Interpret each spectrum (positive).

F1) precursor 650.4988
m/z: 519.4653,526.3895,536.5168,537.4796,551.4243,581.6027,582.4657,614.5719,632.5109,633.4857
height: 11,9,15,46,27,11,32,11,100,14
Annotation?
Ion formula probably C38H68NO7+. A better scan would help confirm this. Retention 9.7 min.

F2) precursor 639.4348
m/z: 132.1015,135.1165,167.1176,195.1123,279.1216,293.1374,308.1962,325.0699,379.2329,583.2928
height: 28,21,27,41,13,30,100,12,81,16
assignment: C6H14NO2+,C10H15+,C9H15N2O+,C10H15N2O2+,C15H19O5+,C16H21O5+,C18H28O4+•,C18H13O6+,C21H33NO5+•,-
What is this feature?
Ion formula probably C38H59N2O6+. Another ion of the same compound would help confirm this. Confidence 0.52. Retention 9.5 min.

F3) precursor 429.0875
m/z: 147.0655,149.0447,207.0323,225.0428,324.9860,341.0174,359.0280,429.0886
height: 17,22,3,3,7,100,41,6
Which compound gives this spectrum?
Likely siloxane background ion. Confidence 0.95. Retention 9.6 min.

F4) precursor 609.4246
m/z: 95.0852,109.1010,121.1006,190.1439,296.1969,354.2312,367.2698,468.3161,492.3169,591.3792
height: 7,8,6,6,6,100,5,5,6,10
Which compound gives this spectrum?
Low-mass fragments fit 121.1006 C9H13+, 109.1010 C8H13+, 95.0852 C7H11+. Retention 9.5 min.

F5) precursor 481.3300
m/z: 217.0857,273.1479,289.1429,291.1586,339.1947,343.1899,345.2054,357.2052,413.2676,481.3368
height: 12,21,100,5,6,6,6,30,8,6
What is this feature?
Ranked ion formulas (unconfirmed): C31H45O4+ (score 0.84, explains 95%). Top candidate: [M+H]+ of C31H44O4. Under C31H45O4+: peaks explained: 413.2676 C26H37O4+, 357.2052 C22H29O4+, 345.2054 C21H29O4+, 343.1899 C21H27O4+, 339.1947 C22H27O3+, 291.1586 C17H23O4+, 289.1429 C17H21O4+, 273.1479 C17H21O3+, 217.0857 C13H13O3+. Retention 9.4 min.

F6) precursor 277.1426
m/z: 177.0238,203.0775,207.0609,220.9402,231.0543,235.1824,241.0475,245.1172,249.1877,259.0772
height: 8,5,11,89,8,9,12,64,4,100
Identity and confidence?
The ion is C16H21O4+. A better scan would help confirm this. Much of the strong signal is not assigned to this ion. Retention 9.4 min.

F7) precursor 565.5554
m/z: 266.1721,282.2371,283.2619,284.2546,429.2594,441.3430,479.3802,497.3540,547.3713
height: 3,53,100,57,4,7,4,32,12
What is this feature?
Ion formula probably C36H71N2O2+. The selected precursor is its M+2 isotope peak. Retention 9.8 min.

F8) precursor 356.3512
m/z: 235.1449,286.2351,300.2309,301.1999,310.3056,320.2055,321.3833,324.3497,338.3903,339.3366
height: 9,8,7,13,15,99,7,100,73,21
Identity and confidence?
Ion formula probably C22H46NO2+. Retention 9.9 min.

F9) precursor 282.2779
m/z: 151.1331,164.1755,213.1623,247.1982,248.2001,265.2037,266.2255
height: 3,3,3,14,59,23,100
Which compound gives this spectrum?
Ion formula probably C18H36NO+. Much of the strong signal is not assigned to this ion. Retention 9.9 min.

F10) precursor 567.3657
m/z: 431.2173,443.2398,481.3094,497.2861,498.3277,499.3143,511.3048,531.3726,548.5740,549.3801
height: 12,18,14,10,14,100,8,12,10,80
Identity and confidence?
Ion formula probably C35H51O6+. A better scan would help confirm this. Much of the strong signal is not assigned to this ion. Retention 10.0 min.

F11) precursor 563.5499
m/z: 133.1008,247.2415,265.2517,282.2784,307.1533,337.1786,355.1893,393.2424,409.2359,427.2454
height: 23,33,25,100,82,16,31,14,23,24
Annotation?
The ion is C36H71N2O2+. A better scan would help confirm this. Retention 9.7 min.

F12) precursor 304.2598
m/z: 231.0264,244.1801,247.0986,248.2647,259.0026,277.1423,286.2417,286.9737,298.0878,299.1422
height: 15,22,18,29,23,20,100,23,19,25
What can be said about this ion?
Ion formula probably C18H35NNaO+. Another ion of the same compound would help confirm this. Much of the strong signal is not assigned to this ion. Retention 10.0 min.

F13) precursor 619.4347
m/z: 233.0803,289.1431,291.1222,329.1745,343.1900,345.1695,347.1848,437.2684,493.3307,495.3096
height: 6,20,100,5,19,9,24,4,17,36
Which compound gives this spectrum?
Ranked ion formulas (unconfirmed): C40H59O5+ (score 0.68, explains 100%). Top candidate: [M+H]+ of C40H58O5. Under C40H59O5+: peaks explained: 495.3096 C31H43O5+, 493.3307 C32H45O4+, 347.1848 C20H27O5+, 345.1695 C20H25O5+, 343.1900 C21H27O4+, 329.1745 C20H25O4+, 291.1222 C16H19O5+, 289.1431 C17H21O4+, 233.0803 C13H13O4+. Retention 9.5 min.

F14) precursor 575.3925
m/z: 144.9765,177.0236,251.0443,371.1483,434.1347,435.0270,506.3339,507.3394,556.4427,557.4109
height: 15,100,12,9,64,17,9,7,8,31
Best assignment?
Ion formula probably C34H55O7+. A better scan would help confirm this. Much of the strong signal is not assigned to this ion. Retention 9.8 min.

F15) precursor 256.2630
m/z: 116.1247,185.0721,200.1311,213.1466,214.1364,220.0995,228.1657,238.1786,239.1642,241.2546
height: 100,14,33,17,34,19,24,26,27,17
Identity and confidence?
Ion formula probably C16H34NO+. Much of the strong signal is not assigned to this ion. Retention 9.4 min.

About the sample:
Source given for the study: soil microbial community
Instrument: LTQ Orbitrap Velos Pro
Material: arid grassland soil
Time: 10 min after wet-up
Treatment: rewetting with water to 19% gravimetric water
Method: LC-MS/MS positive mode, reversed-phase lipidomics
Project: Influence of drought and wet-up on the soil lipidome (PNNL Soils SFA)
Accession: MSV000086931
